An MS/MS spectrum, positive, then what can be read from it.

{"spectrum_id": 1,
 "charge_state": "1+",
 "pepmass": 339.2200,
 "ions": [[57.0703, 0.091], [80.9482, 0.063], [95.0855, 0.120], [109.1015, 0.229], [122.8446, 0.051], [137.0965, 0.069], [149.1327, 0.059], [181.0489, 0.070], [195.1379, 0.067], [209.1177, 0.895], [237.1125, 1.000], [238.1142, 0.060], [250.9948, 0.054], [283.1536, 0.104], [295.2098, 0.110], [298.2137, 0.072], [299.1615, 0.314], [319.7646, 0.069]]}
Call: Fragments with one fitting formula: 149.1327 C11H17+, 137.0965 C9H13O+, 109.1015 C8H13+, 95.0855 C7H11+, 57.0703 C4H9+. It comes off at 4.4 min.

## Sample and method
Source given for the study: environmental samples
Mass spectrometer: Q Exactive
Preparation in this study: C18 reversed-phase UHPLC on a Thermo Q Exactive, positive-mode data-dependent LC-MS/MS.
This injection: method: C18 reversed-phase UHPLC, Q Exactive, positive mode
Project: EMP 500 Metabolomics
Repository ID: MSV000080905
